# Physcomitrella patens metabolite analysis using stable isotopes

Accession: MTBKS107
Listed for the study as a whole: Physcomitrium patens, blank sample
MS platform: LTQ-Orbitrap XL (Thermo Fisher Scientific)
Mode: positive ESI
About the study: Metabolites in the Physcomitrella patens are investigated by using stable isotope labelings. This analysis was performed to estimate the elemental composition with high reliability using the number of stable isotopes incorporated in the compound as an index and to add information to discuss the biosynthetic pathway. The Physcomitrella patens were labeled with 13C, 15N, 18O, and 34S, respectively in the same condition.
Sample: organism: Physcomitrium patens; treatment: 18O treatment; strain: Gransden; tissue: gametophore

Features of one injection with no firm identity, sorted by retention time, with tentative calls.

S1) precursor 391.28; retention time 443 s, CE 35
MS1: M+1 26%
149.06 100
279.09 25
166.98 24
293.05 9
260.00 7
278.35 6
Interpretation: Likely siloxane background ion. This scan alone may not settle the call.

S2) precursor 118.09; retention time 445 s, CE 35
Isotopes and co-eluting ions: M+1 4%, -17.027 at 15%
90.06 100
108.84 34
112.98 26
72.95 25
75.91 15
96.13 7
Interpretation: Ion formula probably C5H12NO2+.

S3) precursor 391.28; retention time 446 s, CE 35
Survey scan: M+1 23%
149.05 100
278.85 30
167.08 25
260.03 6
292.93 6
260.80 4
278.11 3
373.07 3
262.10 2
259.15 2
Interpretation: Likely siloxane background ion. This scan alone may not settle the call.

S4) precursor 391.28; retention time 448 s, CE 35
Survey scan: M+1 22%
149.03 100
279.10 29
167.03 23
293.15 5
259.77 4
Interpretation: Likely siloxane background ion. This scan alone may not settle the call.

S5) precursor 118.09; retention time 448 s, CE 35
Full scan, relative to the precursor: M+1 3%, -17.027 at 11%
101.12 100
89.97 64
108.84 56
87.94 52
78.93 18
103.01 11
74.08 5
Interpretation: Ion formula probably C5H12NO2+.

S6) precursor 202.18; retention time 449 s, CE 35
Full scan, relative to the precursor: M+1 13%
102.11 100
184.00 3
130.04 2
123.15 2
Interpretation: Ion formula probably C11H24NO2+.

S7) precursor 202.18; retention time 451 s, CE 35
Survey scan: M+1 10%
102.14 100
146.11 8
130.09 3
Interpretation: Ion formula probably C11H24NO2+. This scan alone may not settle the call.

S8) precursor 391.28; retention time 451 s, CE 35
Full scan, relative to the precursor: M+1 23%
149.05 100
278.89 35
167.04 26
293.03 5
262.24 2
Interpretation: Likely siloxane background ion. This scan alone may not settle the call.

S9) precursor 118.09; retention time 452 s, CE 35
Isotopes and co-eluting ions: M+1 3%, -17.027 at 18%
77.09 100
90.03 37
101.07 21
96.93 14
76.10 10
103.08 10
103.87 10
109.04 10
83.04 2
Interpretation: Ion formula probably C5H12NO2+.

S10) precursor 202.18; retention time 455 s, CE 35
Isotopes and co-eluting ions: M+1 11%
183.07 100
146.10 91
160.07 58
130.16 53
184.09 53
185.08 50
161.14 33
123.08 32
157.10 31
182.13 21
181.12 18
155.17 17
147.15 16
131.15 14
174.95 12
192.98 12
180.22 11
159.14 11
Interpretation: Ion formula probably C11H24NO2+.

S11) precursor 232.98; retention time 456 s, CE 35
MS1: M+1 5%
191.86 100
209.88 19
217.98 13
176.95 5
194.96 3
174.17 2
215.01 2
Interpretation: Likely inorganic or metal-containing ion. This scan alone may not settle the call.

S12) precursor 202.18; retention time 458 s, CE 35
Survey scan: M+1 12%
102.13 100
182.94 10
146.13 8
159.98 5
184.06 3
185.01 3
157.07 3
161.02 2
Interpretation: Ion formula probably C11H24NO2+.

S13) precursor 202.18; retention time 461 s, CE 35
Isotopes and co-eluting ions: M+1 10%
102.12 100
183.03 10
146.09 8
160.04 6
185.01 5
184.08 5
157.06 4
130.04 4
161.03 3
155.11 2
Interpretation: Ion formula probably C11H24NO2+. This scan alone may not settle the call.

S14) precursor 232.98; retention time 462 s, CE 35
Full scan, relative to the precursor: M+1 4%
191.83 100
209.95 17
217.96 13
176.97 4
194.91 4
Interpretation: Likely inorganic or metal-containing ion.

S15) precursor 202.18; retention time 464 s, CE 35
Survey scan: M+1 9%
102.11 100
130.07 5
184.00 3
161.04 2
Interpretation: Ion formula probably C11H24NO2+.
